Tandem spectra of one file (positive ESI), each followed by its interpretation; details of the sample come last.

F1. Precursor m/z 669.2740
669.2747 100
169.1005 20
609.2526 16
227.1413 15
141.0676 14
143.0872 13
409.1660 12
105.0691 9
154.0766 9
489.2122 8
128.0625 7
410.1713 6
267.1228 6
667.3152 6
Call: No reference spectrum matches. No formula scored well. Precursor loses C2H4O2 to 609.2526, C6H12O6 to 489.2122. Eluted at 4.0 min.

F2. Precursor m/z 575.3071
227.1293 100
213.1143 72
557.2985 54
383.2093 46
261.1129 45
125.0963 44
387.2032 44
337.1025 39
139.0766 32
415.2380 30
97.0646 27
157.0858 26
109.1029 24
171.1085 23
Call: Tentative composition C28H47O12+. Eluted at 4.1 min.

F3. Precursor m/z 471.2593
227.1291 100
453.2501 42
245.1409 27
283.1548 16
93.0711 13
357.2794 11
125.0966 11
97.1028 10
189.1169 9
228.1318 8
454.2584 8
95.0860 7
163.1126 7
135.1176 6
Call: Main product ions: 453.2501 C24H37O8+, 227.1291 C12H19O4+. Tentative composition C24H39O9+. Eluted at 4.0 min.

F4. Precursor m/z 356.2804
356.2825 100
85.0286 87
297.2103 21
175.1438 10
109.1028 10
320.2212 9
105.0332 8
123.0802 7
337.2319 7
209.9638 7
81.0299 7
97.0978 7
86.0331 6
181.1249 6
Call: Main product ions: 123.0802 C8H11O+, 105.0332 C7H5O+, 85.0286 C4H5O2+. Tentative composition C20H38NO4+. Eluted at 4.1 min.

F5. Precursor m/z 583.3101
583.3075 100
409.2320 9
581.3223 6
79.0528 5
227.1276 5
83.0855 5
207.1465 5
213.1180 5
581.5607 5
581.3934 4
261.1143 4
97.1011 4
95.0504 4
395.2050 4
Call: The ion is C28H48NaO11+. Another ion of the same compound would help confirm this. Eluted at 4.2 min.

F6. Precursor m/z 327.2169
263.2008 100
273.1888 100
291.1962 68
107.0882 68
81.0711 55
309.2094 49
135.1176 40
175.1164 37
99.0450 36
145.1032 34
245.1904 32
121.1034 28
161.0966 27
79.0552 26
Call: Fragment formulas: 309.2094 C18H29O4+, 291.1962 C18H27O3+, 263.2008 C17H27O2+, 135.1176 C10H15+, 99.0450 C5H7O2+, 81.0711 C6H9+. Tentative composition C18H31O5+. Eluted at 4.0 min.

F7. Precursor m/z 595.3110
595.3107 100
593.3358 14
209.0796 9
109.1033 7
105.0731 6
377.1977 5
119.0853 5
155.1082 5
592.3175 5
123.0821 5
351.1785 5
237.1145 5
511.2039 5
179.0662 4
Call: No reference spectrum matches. No formula scored well. Small ions: 155.1082 C9H15O2+, 119.0853 C9H11+. Eluted at 4.2 min.

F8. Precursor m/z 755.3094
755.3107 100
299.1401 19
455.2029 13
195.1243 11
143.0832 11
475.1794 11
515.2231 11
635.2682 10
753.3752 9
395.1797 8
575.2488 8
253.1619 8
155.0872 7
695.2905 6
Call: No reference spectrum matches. No formula scored well. Precursor loses C2H4O2 to 695.2905. Eluted at 4.2 min.

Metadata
Organism or sample type: Homo sapiens
Mass spectrometer: maXis
Material: stool
Cesarean delivery: No
Treatment: antibiotic use: <1 week
Extract: 90% ethanol
Clinical group: rotavirus vaccine non-responder
Title: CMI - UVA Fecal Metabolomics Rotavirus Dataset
